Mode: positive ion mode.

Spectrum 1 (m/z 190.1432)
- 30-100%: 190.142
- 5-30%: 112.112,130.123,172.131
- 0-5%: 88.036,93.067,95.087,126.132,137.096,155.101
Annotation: Composition C9H20NO3+; not identified further. A better scan would help confirm this. Eluted at 2.0 min.

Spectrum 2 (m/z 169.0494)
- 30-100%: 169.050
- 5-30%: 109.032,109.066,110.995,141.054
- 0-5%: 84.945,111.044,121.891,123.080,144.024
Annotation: C8H9O4+; most likely C8H8O4 as [M+H]+. No structure assigned. Eluted at 2.0 min.

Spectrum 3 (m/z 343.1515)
- 30-100%: 163.075 [C10H11O2+]
- 5-30%: 105.034 [C7H5O+],164.076,183.066 [C9H11O4+],211.076 [C14H11O2+]
- 0-5%: 123.013,163.034,165.082,183.042 [C12H7O2+],231.136 [C15H19O2+]
Annotation: [M+H]+ of C20H22O5; best candidate, uncertain: Di(propylene glycol) dibenzoate, CC(COCC(C)OC(=O)c1ccccc1)OC(=O)c1ccccc1. Likely class: Benzene and substituted derivatives. Eluted at 2.1 min.
Ranked candidates for C20H22O5 [M+H]+: Di(propylene glycol) dibenzoate, CC(COCC(C)OC(=O)c1ccccc1)OC(=O)c1ccccc1 0.58; 2-(2-benzoyloxypropoxy)propyl benzoate, CC(COC(=O)c1ccccc1)OCC(C)OC(=O)c1ccccc1 0.08; 3-(3-benzoyloxypropoxy)propyl benzoate, O=C(OCCCOCCCOC(=O)c1ccccc1)c1ccccc1 0.07; something else 0.27

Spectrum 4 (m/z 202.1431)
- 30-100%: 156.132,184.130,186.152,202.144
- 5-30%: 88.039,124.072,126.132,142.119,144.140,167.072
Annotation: Composition C10H20NO3+; not identified further. A better scan would help confirm this. Some main peaks are unassigned, so the spectrum may be mixed. Eluted at 2.1 min.

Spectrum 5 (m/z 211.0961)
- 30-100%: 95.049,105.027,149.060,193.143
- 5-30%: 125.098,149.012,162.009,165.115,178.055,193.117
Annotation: Ion formula probably C11H15O4+. Eluted at 2.1 min.

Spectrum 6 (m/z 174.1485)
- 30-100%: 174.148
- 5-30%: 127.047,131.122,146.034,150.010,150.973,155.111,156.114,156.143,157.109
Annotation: Ion formula probably C9H20NO2+. Eluted at 2.1 min.

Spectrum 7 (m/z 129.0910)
- 30-100%: 111.079 [C7H11O+ (loss of H2O)],129.091 [C7H13O2+ (precursor)]
- 5-30%: 101.059 [C5H9O2+ (loss of C2H4)]
- 0-5%: 112.671
Annotation: C7H13O2+; most likely C7H12O2 as [M+H]+. No structure assigned. Eluted at 2.2 min.
Ranked candidates for C7H12O2 [M+H]+: 2-heptenoic acid, CCCCC=CC(=O)O 0.24; 5-propyloxolan-2-one, CCCC1CCC(=O)O1 0.06; 2,3-heptanedione, CCCCC(=O)C(C)=O 0.06; Cyclohexanecarboxylic acid, O=C(O)C1CCCCC1 0.04; Ethyl 2-methylbut-2-enoate, CC=C(C)C(=O)OCC 0.03; something else 0.57

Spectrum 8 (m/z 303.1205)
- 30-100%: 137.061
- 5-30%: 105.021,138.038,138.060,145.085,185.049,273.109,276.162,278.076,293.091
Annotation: Ion formula probably C17H19O5+. A better scan would help confirm this. Some main peaks are unassigned, so the spectrum may be mixed. Eluted at 2.2 min.

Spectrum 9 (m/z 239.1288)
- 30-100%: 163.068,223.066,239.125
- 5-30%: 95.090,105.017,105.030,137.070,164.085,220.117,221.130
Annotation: Ion formula probably C13H19O4+. A better scan would help confirm this. Some main peaks are unassigned, so the spectrum may be mixed. Eluted at 2.2 min.

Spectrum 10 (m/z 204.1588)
- 30-100%: 204.158 [C10H22NO3+ (precursor)]
- 5-30%: 144.139 [C8H18NO+ (loss of C2H4O2)],186.148 [C10H20NO2+ (loss of H2O)]
- 0-5%: 88.969,102.054 [C4H8NO2+],126.128 [C8H16N+ (loss of C2H6O3)],127.129,168.135,186.119,187.151
Annotation: Tentatively CCCCCCNC(C(=O)O)C(C)O or a related isomer (C10H21NO3, [M+H]+). Likely class: Carboxylic acids and derivatives. A better scan would help confirm this. Eluted at 2.2 min.
Ranked candidates for C10H21NO3 [M+H]+: CCCCCCNC(C(=O)O)C(C)O 0.35; something else 0.65

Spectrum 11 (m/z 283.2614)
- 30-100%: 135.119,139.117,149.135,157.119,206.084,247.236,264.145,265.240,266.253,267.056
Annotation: Composition C18H35O2+; not identified further. A better scan would help confirm this. Some main peaks are unassigned, so the spectrum may be mixed. Eluted at 2.2 min.

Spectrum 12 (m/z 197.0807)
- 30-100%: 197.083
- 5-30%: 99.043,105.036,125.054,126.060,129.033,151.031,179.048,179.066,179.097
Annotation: Ion formula probably C10H13O4+. A better scan would help confirm this. Eluted at 2.2 min.

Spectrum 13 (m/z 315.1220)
- 30-100%: 149.059 [C9H9O2+]
- 5-30%: 105.033 [C7H5O+],150.061,194.056,197.079,209.081 [C11H13O4+],227.089,263.094 [C14H15O5+ (loss of C4H4)],281.106
- 0-5%: 167.073
Annotation: Ion formula probably C18H19O5+. Eluted at 2.2 min.
Ranked candidates for C18H18O5 [M+H]+: Diethylene glycol dibenzoate, O=C(OCCOCCOC(=O)c1ccccc1)c1ccccc1 0.21; something else 0.79

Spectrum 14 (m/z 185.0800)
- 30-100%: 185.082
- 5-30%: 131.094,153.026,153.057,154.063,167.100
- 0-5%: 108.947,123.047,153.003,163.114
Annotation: Composition C9H13O4+; not identified further. A better scan would help confirm this. Eluted at 2.3 min.

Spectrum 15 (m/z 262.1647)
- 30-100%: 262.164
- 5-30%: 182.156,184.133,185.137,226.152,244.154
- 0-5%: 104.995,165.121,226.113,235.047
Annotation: Composition C12H24NO5+; not identified further. A better scan would help confirm this. Eluted at 2.3 min.

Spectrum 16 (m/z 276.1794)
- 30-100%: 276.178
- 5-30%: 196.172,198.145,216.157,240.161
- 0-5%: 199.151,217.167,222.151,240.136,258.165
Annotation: Composition C13H26NO5+; not identified further. A better scan would help confirm this. Eluted at 2.3 min.

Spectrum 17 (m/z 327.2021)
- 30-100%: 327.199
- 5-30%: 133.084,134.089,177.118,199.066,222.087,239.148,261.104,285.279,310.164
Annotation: Ion formula probably C14H31O8+. A better scan would help confirm this. Eluted at 2.3 min.

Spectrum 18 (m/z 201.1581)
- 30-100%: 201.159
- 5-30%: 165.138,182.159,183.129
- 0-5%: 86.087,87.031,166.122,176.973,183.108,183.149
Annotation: Precursor loses H2O to 183.149, H2O + NH3 to 166.122, 2 H2O to 165.138. Eluted at 2.3 min.

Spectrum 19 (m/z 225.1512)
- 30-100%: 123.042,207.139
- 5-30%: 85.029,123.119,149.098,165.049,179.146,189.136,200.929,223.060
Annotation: Precursor loses CH2O2 to 179.146. Small ions: 85.029 C4H5O2+. Eluted at 2.3 min.

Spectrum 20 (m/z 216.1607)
- 30-100%: 102.055 [C4H8NO2+],105.032 [C7H5O+],216.159 [C11H22NO3+ (precursor)]
- 5-30%: 91.050,124.059,127.075 [C7H11O2+ (loss of C4H11NO)],170.128,170.156 [C10H20NO+ (loss of CH2O2)],181.114,185.116 [C10H17O3+ (loss of CH5N)]
Annotation: C11H22NO3+; most likely C11H21NO3 as [M+H]+. No structure assigned. A better scan would help confirm this. Eluted at 2.4 min.

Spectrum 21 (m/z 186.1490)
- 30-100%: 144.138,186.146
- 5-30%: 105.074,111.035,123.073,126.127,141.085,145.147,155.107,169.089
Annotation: Precursor loses CH5N to 155.107, C2H2O to 144.138. Small ions: 126.127 C8H16N+. Tentative formulas, best first: C10H20NO2+ 0.13. Eluted at 2.4 min.

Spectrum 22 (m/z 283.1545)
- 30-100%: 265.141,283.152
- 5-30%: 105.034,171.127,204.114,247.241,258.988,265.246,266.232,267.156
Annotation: Ion formula probably C15H23O5+. A better scan would help confirm this. Eluted at 2.4 min.

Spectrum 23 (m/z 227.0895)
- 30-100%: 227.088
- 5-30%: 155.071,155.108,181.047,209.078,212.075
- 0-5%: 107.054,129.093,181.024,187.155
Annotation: Precursor loses C2H6O to 181.047. Small ions: 155.108 C9H15O2+, 129.093 C7H13O2+. Eluted at 2.4 min.

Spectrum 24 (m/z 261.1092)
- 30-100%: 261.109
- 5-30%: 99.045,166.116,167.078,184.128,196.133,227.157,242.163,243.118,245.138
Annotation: Ion formula probably C13H18NaO4+. This ion alone may not settle the call. Eluted at 2.4 min.

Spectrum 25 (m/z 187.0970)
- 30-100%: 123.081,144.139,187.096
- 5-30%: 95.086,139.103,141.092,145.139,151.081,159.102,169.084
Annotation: Ion formula probably C9H15O4+. A better scan would help confirm this. Eluted at 2.4 min.

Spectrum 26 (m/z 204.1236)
- 30-100%: 187.098 [C9H15O4+ (loss of NH3)]
- 5-30%: 105.018 [C3H5O4+ (loss of C6H13N)],113.070,139.062,141.090 [C8H13O2+ (loss of CH5NO2)],144.133,169.074,184.954,187.055,189.114
Annotation: C9H18NO4+; most likely C9H14O4 as [M+NH4]+. No structure assigned. A better scan would help confirm this. Eluted at 2.4 min.

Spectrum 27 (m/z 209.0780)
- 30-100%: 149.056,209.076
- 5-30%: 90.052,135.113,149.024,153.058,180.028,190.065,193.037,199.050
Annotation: Ion formula probably C9H14NaO4+. A better scan would help confirm this. Eluted at 2.4 min.

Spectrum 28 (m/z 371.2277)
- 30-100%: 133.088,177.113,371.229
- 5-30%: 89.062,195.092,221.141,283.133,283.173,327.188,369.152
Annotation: Composition C16H35O9+; not identified further. A better scan would help confirm this. Eluted at 2.4 min.

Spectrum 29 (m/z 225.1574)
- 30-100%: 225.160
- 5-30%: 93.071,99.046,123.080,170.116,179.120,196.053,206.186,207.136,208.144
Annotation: Ion formula probably C12H21N2O2+. A better scan would help confirm this. Eluted at 2.4 min.

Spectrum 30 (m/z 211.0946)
- 30-100%: 105.035 [C7H5O+],149.060 [C9H9O2+ (loss of C2H6O2)]
- 5-30%: 95.051 [C6H7O+],106.043,153.098,169.064,169.122,177.091,177.118,193.078
Annotation: Ion formula probably C11H15O4+. Eluted at 2.5 min.
Ranked candidates for C11H14O4 [M+H]+: 2-(2-Hydroxyethoxy)ethyl benzoate, O=C(OCCOCCO)c1ccccc1 0.32; 2-(methoxymethoxy)ethyl benzoate, COCOCCOC(=O)c1ccccc1 0.03; something else 0.65

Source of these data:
Species: Homo sapiens
MS platform: maXis
Run details: clinical group: deceased; method: reverse phase C18, positive ESI, maXis II; treatment: decomposition of donor body outdoors; extract: 80% methanol; material: skin swab
Project: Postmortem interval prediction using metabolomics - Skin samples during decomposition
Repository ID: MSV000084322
